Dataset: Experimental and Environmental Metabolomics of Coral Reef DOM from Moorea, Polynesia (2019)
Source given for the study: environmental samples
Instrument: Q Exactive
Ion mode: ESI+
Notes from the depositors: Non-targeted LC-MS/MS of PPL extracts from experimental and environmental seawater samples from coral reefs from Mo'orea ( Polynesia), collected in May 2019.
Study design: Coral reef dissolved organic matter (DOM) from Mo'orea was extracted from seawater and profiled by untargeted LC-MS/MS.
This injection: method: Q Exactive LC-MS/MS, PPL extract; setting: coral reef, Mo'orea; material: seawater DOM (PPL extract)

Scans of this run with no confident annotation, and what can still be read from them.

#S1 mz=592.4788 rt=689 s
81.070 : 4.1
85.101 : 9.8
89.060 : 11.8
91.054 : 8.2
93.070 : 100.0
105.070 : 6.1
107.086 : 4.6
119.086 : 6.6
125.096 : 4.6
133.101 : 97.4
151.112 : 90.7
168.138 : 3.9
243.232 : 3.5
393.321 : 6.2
By mass alone: 151.112 C10H15O+, 133.101 C10H13+, 93.070 C7H9+. Candidate ion formulas, none certain: C32H66NO8+ (100% of fragment height). The first would be C32H62O8 as [M+NH4]+.

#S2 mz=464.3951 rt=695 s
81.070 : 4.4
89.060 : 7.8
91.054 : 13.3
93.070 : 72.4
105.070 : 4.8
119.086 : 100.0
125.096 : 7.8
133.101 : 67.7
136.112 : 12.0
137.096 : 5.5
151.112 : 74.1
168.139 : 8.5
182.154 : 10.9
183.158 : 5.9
Ion formula probably C25H54NO6+. This ion alone may not settle the call.

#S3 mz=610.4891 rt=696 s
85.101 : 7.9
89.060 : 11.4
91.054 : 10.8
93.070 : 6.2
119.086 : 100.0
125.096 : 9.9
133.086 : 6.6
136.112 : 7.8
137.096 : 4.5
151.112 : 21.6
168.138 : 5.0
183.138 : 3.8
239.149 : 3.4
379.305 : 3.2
Ion formula probably C32H68NO9+. This ion alone may not settle the call.

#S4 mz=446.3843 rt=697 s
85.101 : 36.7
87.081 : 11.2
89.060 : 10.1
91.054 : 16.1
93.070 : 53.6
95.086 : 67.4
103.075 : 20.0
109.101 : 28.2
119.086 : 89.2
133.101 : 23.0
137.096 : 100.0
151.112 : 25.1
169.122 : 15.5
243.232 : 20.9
C25H52NO5+; most likely C25H48O5 as [M+NH4]+. No structure assigned.

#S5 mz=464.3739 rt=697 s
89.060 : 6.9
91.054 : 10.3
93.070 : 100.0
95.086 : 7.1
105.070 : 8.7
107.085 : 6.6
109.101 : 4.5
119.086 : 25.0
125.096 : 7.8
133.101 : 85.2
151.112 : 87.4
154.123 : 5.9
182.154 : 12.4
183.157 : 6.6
Ion formula probably C28H50NO4+. This scan alone may not settle the call.

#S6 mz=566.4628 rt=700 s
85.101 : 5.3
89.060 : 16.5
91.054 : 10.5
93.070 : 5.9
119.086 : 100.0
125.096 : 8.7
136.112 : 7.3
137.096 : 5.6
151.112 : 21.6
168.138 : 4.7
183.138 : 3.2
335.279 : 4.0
C30H64NO8+; most likely C30H60O8 as [M+NH4]+. No structure assigned. This scan alone may not settle the call.

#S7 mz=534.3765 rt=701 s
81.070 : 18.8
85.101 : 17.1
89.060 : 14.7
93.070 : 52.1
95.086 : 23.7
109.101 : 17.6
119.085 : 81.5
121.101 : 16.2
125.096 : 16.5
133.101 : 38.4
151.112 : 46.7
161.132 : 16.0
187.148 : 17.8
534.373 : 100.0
By mass alone: 151.112 C10H15O+, 119.085 C9H11+, 93.070 C7H9+. Candidate ion formulas, none certain: C29H53NNaO6+ (96% of fragment height).

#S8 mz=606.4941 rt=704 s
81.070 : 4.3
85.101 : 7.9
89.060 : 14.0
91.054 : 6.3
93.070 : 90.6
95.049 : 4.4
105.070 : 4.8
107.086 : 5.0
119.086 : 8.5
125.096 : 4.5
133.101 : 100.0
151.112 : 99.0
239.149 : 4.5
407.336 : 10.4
By mass alone: 151.112 C10H15O+, 133.101 C10H13+, 93.070 C7H9+. Candidate ion formulas, none certain: C33H68NO8+ (100% of fragment height).

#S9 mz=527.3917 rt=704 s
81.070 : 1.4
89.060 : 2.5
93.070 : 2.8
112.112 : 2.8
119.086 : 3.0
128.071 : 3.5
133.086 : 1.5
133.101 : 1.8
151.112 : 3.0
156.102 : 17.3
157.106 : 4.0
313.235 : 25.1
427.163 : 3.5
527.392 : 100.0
By mass alone: 156.102 C8H14NO2+, 128.071 C6H10NO2+, 119.086 C9H11+.

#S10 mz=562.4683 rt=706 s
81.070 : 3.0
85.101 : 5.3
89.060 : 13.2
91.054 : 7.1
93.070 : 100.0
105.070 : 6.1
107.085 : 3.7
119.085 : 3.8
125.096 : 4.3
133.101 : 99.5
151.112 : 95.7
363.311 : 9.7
By mass alone: 151.112 C10H15O+, 133.101 C10H13+, 93.070 C7H9+. Candidate ion formulas, none certain: C31H64NO7+ (100% of fragment height). The first would be C31H60O7 as [M+NH4]+.

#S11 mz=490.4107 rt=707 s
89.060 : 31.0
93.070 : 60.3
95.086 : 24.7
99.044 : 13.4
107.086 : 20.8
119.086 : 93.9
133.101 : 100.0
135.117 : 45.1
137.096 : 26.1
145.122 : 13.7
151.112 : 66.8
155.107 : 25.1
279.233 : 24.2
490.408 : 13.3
Ion formula probably C27H56NO6+. This ion alone may not settle the call.

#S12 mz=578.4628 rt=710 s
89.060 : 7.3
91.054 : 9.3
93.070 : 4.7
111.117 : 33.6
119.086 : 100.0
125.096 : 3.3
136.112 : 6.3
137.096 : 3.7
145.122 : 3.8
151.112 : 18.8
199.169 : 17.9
By mass alone: 151.112 C10H15O+, 119.086 C9H11+, 111.117 C8H15+. Candidate ion formulas, none certain: C31H64NO8+ (98% of fragment height). The first would be C31H60O8 as [M+NH4]+.

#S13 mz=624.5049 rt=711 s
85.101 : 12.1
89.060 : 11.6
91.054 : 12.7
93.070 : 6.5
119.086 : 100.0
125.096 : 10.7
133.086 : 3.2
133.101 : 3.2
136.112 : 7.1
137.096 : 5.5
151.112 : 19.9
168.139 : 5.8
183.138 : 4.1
Ion formula probably C33H70NO9+. The call may need more than this one scan.
Candidates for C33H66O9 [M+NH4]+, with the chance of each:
CCCCCCCCCCOCCOCCOCCOCCOCCOCCOCCOC(=O)CCCCCCCC: 0.32
none of these: 0.68

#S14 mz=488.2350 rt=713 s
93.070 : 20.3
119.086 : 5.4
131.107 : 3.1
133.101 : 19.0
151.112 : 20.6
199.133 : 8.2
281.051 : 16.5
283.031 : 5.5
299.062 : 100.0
By mass alone: 151.112 C10H15O+, 133.101 C10H13+, 93.070 C7H9+.

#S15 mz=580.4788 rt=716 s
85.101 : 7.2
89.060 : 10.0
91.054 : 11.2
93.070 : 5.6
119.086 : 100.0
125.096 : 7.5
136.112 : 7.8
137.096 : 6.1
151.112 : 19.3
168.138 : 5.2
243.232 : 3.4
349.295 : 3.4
Ion formula probably C31H66NO8+. The call may need more than this one scan.

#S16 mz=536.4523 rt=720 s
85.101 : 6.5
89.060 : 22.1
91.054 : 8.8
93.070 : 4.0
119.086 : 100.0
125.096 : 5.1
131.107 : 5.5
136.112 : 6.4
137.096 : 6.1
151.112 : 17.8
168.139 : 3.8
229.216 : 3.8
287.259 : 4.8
By mass alone: 151.112 C10H15O+, 119.086 C9H11+, 89.060 C4H9O2+. Commonly read as 89.060 (polyethylene glycol unit), though other structures fit. Candidate ion formulas, none certain: C29H62NO7+ (100% of fragment height). The first would be C29H58O7 as [M+NH4]+.

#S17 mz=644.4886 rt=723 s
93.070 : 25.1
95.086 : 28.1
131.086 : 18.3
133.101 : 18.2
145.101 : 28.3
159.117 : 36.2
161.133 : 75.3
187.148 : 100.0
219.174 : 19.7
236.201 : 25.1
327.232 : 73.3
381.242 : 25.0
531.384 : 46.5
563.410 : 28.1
Ion formula probably C39H66NO6+.

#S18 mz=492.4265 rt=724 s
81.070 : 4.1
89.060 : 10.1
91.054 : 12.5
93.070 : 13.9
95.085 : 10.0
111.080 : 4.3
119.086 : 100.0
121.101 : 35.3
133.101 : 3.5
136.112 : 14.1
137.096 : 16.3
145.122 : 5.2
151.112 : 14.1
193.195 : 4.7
By mass alone: 137.096 C9H13O+, 121.101 C9H13+, 119.086 C9H11+. Candidate ion formulas, none certain: C27H58NO6+ (100% of fragment height). The first would be C27H54O6 as [M+NH4]+.

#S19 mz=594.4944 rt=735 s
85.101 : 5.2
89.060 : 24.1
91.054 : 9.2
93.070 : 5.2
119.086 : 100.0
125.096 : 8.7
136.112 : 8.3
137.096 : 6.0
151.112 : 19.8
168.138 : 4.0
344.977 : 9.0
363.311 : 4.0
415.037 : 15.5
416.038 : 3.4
By mass alone: 151.112 C10H15O+, 119.086 C9H11+, 89.060 C4H9O2+. Commonly read as 89.060 (polyethylene glycol unit), though other structures fit. Candidate ion formulas, none certain: C32H68NO8+ (77% of fragment height). The first would be C32H64O8 as [M+NH4]+.

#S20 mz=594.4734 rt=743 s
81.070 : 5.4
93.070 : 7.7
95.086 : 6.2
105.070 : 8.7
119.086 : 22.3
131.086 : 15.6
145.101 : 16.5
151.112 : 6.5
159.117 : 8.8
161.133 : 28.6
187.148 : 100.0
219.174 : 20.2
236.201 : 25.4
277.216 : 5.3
Ion formula probably C35H64NO6+.

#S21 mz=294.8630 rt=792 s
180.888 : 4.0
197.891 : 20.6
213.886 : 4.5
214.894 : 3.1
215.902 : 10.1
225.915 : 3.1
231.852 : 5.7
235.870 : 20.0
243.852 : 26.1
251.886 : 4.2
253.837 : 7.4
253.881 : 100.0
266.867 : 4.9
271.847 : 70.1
Likely inorganic or metal-containing ion.
